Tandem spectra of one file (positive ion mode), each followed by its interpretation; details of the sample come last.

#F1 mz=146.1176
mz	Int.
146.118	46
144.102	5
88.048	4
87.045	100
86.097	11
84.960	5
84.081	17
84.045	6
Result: [M]+ of C7H16NO2; best candidate, uncertain: Acetylcholine, CC(=O)OCC[N+](C)(C)C. Estimated probability 0.57. Retention time: 0.2 min.
Chance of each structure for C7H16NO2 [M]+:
- Acetylcholine, CC(=O)OCC[N+](C)(C)C 0.57
- Deoxycarnitine, C[N+](C)(C)CCCC(=O)O 0.09
- none of these 0.34
Peak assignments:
- 84.045 = C4H6NO+ (C3H10O lost)
- 84.081 = C5H10N+ (C2H6O2 lost)
- 86.097 = C5H12N+ (C2H4O2 lost)
- 87.045 = C4H7O2+ (C3H9N lost)
- 146.118 = C7H16NO2+ (precursor)

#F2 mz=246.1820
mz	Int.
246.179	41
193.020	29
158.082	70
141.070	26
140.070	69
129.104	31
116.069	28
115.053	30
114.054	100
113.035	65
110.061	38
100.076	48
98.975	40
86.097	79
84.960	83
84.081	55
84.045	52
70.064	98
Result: [M+H]+ of C11H23N3O3; best candidate, uncertain: N8-succinylspermidine, NCCCNCCCCNC(=O)CCC(=O)O. A better scan would help confirm this. Estimated probability 0.62. Retention time: 0.3 min.
Chance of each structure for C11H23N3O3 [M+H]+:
- N8-succinylspermidine, NCCCNCCCCNC(=O)CCC(=O)O 0.62
- none of these 0.38
Peak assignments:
- 70.064 = C4H8N+ (C7H16N2O3 lost)
- 84.045 = C4H6NO+ (C7H18N2O2 lost)
- 84.081 = C5H10N+ (C6H14N2O3 lost)
- 86.097 = C5H12N+ (C6H12N2O3 lost)
- 100.076 = C5H10NO+ (C6H14N2O2 lost)
- 110.061 = C6H8NO+ (C5H16N2O2 lost)
- 113.035 = C4H5N2O2+ (C7H19NO lost)
- 114.054 = C5H8NO2+ (C6H16N2O lost)
- 158.082 = C7H12NO3+ (C4H12N2 lost)
- 246.179 = C11H24N3O3+ (precursor)

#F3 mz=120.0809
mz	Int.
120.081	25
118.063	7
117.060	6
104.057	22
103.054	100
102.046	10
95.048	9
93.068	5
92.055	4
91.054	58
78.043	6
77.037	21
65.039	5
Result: Ion formula C8H10N+; adduct and structure open. A better scan would help confirm this. Estimated probability 0.98. Retention time: 0.6 min.
Peak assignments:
- 65.039 = C5H5+ (C3H5N lost)
- 91.054 = C7H7+ (CH3N lost)
- 103.054 = C8H7+ (NH3 lost)
- 120.081 = C8H10N+ (precursor)

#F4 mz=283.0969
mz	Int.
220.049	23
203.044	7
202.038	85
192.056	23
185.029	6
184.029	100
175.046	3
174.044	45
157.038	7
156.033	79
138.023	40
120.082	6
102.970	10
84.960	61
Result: Reads as calcium adduct ion (CaC11H19N2O4+). Estimated probability 0.78. Retention time: 0.6 min.

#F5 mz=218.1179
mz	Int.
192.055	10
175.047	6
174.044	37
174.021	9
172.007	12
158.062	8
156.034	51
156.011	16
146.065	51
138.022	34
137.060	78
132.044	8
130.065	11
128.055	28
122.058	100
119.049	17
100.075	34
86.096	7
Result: Low-mass fragments fit 137.060 C8H9O2+, 130.065 C9H8N+. Retention time: 0.7 min.

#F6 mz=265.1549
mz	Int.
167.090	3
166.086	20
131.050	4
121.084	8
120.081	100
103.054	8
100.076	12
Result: Tentatively 2-(5-aminopentanoylamino)-3-phenylpropanoic acid, NCCCCC(=O)NC(Cc1ccccc1)C(=O)O or a related isomer (C14H20N2O3, [M+H]+). Class: Carboxylic acids and derivatives. Estimated probability 0.51. Retention time: 0.7 min.
Chance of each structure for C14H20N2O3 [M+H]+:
- 2-(5-aminopentanoylamino)-3-phenylpropanoic acid, NCCCCC(=O)NC(Cc1ccccc1)C(=O)O 0.24
- 2-(4-aminopentanoylamino)-3-phenylpropanoic acid, CC(N)CCC(=O)NC(Cc1ccccc1)C(=O)O 0.11
- 2-[(4-amino-2-methylbutanoyl)amino]-3-phenylpropanoic acid, CC(CCN)C(=O)NC(Cc1ccccc1)C(=O)O 0.04
- none of these 0.61
Peak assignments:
- 100.076 = C5H10NO+ (C9H11NO2 lost)
- 103.054 = C8H7+ (C6H14N2O3 lost)
- 120.081 = C8H10N+ (C6H11NO3 lost)
- 131.050 = C9H7O+ (C5H14N2O2 lost)
- 166.086 = C9H12NO2+ (C5H9NO lost)

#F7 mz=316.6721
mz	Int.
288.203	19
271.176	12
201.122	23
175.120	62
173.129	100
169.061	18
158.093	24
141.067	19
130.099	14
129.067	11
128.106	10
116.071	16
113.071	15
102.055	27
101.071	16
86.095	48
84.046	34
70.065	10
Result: Low-mass fragments fit 116.071 C5H10NO2+, 113.071 C5H9N2O+, 102.055 C4H8NO2+, 101.071 C4H9N2O+, 70.065 C4H8N+. Retention time: 0.8 min.

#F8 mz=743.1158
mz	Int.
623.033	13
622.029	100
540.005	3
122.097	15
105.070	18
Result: Low-mass fragments fit 122.097 C8H12N+, 105.070 C8H9+. Retention time: 0.8 min.

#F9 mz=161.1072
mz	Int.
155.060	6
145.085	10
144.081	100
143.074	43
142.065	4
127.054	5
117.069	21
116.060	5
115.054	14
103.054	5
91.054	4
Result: Likely Tryptamine, NCCc1c[nH]c2ccccc12 (C10H12N2, [M+H]+). Class: Indoles and derivatives. Estimated probability 0.83. Retention time: 1.4 min.
Chance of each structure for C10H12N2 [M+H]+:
- Tryptamine, NCCc1c[nH]c2ccccc12 0.83
- none of these 0.17
Peak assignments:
- 91.054 = C7H7+ (C3H6N2 lost)
- 103.054 = C8H7+ (C2H6N2 lost)
- 115.054 = C9H7+ (CH6N2 lost)
- 143.074 = C10H9N+•
- 144.081 = C10H10N+ (NH3 lost)

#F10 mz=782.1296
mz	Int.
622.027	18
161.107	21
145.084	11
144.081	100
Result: Low-mass fragments fit 161.107 C10H13N2+, 144.081 C10H10N+. Retention time: 1.4 min.

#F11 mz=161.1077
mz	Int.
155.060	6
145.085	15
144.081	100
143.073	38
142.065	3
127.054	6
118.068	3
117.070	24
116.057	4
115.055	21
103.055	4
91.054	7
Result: Likely Tryptamine, NCCc1c[nH]c2ccccc12 (C10H12N2, [M+H]+). Class: Indoles and derivatives. Estimated probability 0.83. Retention time: 1.5 min.
Chance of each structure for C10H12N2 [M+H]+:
- Tryptamine, NCCc1c[nH]c2ccccc12 0.83
- none of these 0.17
Peak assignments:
- 91.054 = C7H7+ (C3H6N2 lost)
- 115.055 = C9H7+ (CH6N2 lost)
- 117.070 = C9H9+ (CH4N2 lost)
- 143.073 = C10H9N+•
- 144.081 = C10H10N+ (NH3 lost)

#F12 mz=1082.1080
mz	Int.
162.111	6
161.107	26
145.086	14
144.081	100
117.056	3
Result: Low-mass fragments fit 161.107 C10H13N2+, 144.081 C10H10N+. Retention time: 1.5 min.

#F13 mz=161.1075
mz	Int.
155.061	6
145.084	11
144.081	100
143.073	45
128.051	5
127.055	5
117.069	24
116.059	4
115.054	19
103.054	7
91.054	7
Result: Likely Tryptamine, NCCc1c[nH]c2ccccc12 (C10H12N2, [M+H]+). Class: Indoles and derivatives. Estimated probability 0.83. Retention time: 1.5 min.
Chance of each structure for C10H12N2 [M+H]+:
- Tryptamine, NCCc1c[nH]c2ccccc12 0.83
- none of these 0.17
Peak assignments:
- 91.054 = C7H7+ (C3H6N2 lost)
- 103.054 = C8H7+ (C2H6N2 lost)
- 115.054 = C9H7+ (CH6N2 lost)
- 143.073 = C10H9N+•
- 144.081 = C10H10N+ (NH3 lost)

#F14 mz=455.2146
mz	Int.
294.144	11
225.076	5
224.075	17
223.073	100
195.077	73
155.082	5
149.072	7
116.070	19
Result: Tentative composition C20H31N4O8+. Another ion of the same compound would help confirm this. Estimated probability 0.68. Retention time: 2.5 min.
Peak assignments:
- 149.072 = C8H9N2O+
- 155.082 = C7H11N2O2+
- 195.077 = C9H11N2O3+
- 223.073 = C10H11N2O4+

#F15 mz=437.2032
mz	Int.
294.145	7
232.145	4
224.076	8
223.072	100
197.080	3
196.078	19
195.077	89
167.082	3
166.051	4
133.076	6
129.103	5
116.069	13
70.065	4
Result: Tentative composition C20H29N4O7+. Estimated probability 0.58. Retention time: 2.8 min.
Peak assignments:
- 129.103 = C6H13N2O+
- 133.076 = C8H9N2+
- 195.077 = C9H11N2O3+
- 223.072 = C10H11N2O4+
- 294.145 = C14H20N3O4+ (C6H9NO3 lost)

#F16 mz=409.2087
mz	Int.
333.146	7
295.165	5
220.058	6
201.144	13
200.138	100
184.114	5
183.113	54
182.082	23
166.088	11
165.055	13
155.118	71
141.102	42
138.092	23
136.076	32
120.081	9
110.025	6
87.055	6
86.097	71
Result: Ion formula C19H29N4O6+; adduct and structure open. Class: Polypeptides. Estimated probability 0.99. Retention time: 2.8 min.
Peak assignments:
- 86.097 = C5H12N+
- 87.055 = C3H7N2O+
- 120.081 = C8H10N+
- 136.076 = C8H10NO+
- 138.092 = C8H12NO+
- 141.102 = C7H13N2O+
- 155.118 = C8H15N2O+
- 165.055 = C9H9O3+
- 182.082 = C9H12NO3+
- 183.113 = C9H15N2O2+
- 295.165 = C15H23N2O4+ (C4H6N2O2 lost)

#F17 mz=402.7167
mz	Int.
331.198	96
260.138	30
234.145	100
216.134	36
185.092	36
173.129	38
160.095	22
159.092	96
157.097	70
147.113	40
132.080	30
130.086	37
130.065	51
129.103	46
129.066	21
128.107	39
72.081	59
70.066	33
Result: Low-mass fragments fit 173.129 C8H17N2O2+, 159.092 C10H11N2+, 147.113 C6H15N2O2+, 132.080 C9H10N+, 130.065 C9H8N+, 129.103 C6H13N2O+, 129.066 C5H9N2O2+, 72.081 C4H10N+, 70.066 C4H8N+. Retention time: 2.8 min.

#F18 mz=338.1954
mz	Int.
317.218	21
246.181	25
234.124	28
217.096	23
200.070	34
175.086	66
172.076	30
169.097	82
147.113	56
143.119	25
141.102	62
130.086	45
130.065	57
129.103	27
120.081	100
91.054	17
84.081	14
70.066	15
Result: Low-mass fragments fit 147.113 C6H15N2O2+, 143.119 C7H15N2O+, 130.086 C6H12NO2+, 130.065 C9H8N+, 129.103 C6H13N2O+, 120.081 C8H10N+, 91.054 C7H7+, 84.081 C5H10N+, 70.066 C4H8N+. Retention time: 2.9 min.

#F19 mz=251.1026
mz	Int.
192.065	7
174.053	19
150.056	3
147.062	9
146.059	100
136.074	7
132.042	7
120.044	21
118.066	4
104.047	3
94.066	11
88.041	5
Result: Ion C12H15N2O4+, likely [M+H]+ of C12H14N2O4; structure open. A better scan would help confirm this. Estimated probability 0.88. Retention time: 3.0 min.
Chance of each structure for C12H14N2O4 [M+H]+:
- 2-acetamido-4-(2-aminophenyl)-4-oxobutanoic acid, CC(=O)NC(CC(=O)c1ccccc1N)C(=O)O 0.09
- 4-(2-acetamidophenyl)-2-amino-4-oxobutanoic acid, CC(=O)Nc1ccccc1C(=O)CC(N)C(=O)O 0.05
- none of these 0.86
Peak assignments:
- 94.066 = C6H8N+ (C6H7NO4 lost)
- 118.066 = C8H8N+ (C4H7NO4 lost)
- 120.044 = C7H6NO+ (C5H9NO3 lost)
- 146.059 = C9H8NO+ (C3H7NO3 lost)

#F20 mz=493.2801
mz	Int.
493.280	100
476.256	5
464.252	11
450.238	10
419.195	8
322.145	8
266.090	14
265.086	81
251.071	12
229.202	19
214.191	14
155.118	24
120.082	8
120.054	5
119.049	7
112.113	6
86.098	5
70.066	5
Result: Tentatively O=C1C2c3cc(ccc3OC2c2ccc(O)cc2)C2CC(O)=NCCCN1CCCCNCCCN2 or a related isomer (C28H36N4O4, [M+H]+). Estimated probability 0.51. Retention time: 3.1 min.
Chance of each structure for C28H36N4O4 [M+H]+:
- O=C1C2c3cc(ccc3OC2c2ccc(O)cc2)C2CC(O)=NCCCN1CCCCNCCCN2 0.35
- O=C1CC2NCCCNCCCCN(CCCN1)C(=O)C=Cc1ccc(O)c(c1)Oc1ccc2cc1 0.12
- O=C1CC2NCCCNCCCCN(CCCN1)C(=O)C1c3c(cccc32)OC1c1ccc(O)cc1 0.11
- O=C1CC2NCCCCNCCCN(CCCN1)C(=O)C1c3cc2ccc3OC1c1ccc(O)cc1 0.06
- none of these 0.36
Peak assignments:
- 70.066 = C4H8N+
- 112.113 = C7H14N+
- 119.049 = C8H7O+
- 120.082 = C8H10N+
- 155.118 = C8H15N2O+
- 214.191 = C11H24N3O+
- 229.202 = C11H25N4O+
- 251.071 = C16H11O3+
- 265.086 = C17H13O3+
- 322.145 = C20H20NO3+ (C8H17N3O lost)
- 450.238 = C26H32N3O4+ (C2H5N lost)
- 476.256 = C28H34N3O4+ (NH3 lost)
- 493.280 = C28H37N4O4+ (precursor)

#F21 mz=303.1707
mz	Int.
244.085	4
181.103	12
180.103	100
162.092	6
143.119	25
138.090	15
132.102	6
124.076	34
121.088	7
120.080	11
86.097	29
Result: Tentative composition C17H23N2O3+. This spectrum alone may not be enough to confirm it. Estimated probability 0.68. Retention time: 3.2 min.
Chance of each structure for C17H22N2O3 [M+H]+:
- CCC1=C(C)C(=O)NC1=Cc1[nH]c(C)c(CCC(=O)O)c1C 0.13
- CCC1=C(CC)C(=Cc2[nH]cc(CCC(=O)O)c2C)NC1=O 0.03
- none of these 0.84
Peak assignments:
- 86.097 = C5H12N+
- 120.080 = C8H10N+ (C9H13NO3 lost)
- 124.076 = C7H10NO+ (C10H13NO2 lost)
- 132.102 = C6H14NO2+ (C11H9NO lost)
- 143.119 = C7H15N2O+ (C10H8O2 lost)
- 162.092 = C10H12NO+ (C7H11NO2 lost)
- 180.103 = C10H14NO2+ (C7H9NO lost)

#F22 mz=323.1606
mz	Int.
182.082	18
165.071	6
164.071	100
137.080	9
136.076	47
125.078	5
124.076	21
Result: Tentative composition C16H23N2O5+. Estimated probability 0.51. Retention time: 3.3 min.
Peak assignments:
- 124.076 = C7H10NO+ (C9H13NO4 lost)
- 136.076 = C8H10NO+ (C8H13NO4 lost)
- 164.071 = C9H10NO2+ (C7H13NO3 lost)
- 165.071 = C13H9+ (C3H14N2O5 lost)
- 182.082 = C9H12NO3+ (C7H11NO2 lost)

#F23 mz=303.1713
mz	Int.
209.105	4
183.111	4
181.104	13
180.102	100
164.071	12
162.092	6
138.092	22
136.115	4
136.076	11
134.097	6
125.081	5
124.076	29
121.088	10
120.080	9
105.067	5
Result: Tentative composition C17H23N2O3+. Estimated probability 0.53. Retention time: 3.5 min.
Peak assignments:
- 120.080 = C8H10N+ (C9H13NO3 lost)
- 124.076 = C7H10NO+ (C10H13NO2 lost)
- 134.097 = C9H12N+ (C8H11NO3 lost)
- 136.076 = C8H10NO+ (C9H13NO2 lost)
- 138.092 = C8H12NO+ (C9H11NO2 lost)
- 162.092 = C10H12NO+ (C7H11NO2 lost)
- 164.071 = C9H10NO2+ (C8H13NO lost)
- 180.102 = C10H14NO2+ (C7H9NO lost)

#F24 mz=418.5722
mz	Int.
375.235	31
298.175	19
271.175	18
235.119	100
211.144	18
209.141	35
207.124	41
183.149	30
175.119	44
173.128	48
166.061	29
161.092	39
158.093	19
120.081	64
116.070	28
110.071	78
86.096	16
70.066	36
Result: Low-mass fragments fit 161.092 C6H13N2O3+, 120.081 C8H10N+, 116.070 C5H10NO2+, 110.071 C5H8N3+, 86.096 C5H12N+, 70.066 C4H8N+. Retention time: 3.6 min.

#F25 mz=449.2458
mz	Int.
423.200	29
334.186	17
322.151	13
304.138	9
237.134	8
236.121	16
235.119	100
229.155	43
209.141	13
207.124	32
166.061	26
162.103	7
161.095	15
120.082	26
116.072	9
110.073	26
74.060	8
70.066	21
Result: Reads as magnesium adduct ion (MgC17H37N4O8+). Estimated probability 0.81. Retention time: 3.7 min.

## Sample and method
Species: Acinonyx jubatus
Mass spectrometer: maXis
Health: healthy
Method: C18 positive ESI maXis
Material: feces
Time: DAY 6
Treatment: diet change to new meat diet
Title: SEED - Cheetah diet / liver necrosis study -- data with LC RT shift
